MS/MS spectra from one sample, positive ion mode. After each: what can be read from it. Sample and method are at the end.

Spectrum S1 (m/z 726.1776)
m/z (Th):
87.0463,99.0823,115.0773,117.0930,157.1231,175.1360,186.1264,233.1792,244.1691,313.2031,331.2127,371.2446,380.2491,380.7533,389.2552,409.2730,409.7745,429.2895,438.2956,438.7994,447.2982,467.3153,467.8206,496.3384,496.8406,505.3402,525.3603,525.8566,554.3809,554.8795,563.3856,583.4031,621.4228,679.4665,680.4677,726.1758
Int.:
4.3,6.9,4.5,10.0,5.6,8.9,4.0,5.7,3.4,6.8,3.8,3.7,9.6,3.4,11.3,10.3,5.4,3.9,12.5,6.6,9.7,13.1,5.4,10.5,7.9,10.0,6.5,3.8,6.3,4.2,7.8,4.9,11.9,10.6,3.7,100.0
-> By mass alone: 117.0930 C6H13O2+, 115.0773 C6H11O2+, 99.0823 C6H11O+. Eluted at 587 s.

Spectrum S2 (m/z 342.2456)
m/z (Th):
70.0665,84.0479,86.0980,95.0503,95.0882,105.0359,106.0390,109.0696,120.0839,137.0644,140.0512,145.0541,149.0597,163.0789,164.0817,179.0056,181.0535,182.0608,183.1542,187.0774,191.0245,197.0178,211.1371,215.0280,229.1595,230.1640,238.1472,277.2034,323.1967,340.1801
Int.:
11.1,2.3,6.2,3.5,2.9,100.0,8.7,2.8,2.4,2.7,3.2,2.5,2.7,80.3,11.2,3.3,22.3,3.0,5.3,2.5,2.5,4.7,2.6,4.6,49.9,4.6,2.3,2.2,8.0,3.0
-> By mass alone: 86.0980 C5H12N+, 70.0665 C4H8N+. Ranked ion formulas (unconfirmed): C19H36NO2S+, score 0.19. Eluted at 192 s.

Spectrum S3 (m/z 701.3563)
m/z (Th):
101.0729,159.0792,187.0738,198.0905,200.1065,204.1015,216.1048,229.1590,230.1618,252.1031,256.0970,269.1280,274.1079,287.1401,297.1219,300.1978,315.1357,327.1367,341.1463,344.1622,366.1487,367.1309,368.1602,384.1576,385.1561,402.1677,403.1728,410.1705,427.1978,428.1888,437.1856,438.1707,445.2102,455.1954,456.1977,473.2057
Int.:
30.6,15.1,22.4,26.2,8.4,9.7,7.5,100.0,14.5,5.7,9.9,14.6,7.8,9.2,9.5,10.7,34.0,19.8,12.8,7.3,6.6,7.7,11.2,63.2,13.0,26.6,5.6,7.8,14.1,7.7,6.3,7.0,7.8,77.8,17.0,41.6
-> C29H49N8O12+; most likely C29H48N8O12 as [M+H]+. No structure assigned. A better scan would help confirm this. Confidence 0.72. Eluted at 156 s.
Structure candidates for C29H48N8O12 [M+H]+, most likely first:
21% CC(C)CC(NC(=O)C1CCCN1C(=O)C(C)NC(=O)C(CO)NC(=O)C(CCC(N)=O)NC(=O)C(C)NC(=O)C(N)CC(=O)O)C(=O)O
79% something else

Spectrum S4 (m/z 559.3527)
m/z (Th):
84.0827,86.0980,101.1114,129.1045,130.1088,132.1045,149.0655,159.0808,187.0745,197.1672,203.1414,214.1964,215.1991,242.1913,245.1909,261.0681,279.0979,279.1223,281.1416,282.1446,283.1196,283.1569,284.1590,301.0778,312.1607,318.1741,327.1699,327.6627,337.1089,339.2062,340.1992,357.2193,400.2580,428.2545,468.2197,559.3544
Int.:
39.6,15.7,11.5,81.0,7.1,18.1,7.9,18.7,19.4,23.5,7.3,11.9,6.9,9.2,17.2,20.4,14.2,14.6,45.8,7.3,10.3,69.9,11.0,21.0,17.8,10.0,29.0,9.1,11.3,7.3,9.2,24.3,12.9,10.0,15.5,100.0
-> By mass alone: 86.0980 C5H12N+, 84.0827 C5H10N+. Eluted at 161 s.

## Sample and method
Organism: Homo sapiens
Acquired on: maXis
Preparation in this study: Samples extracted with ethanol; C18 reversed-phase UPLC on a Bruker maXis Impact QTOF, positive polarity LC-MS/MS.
Clinical group: healthy late preterm infant
Material: oral cavity swab
Method: C18 RP-UPLC maXis Impact positive mode
Tags: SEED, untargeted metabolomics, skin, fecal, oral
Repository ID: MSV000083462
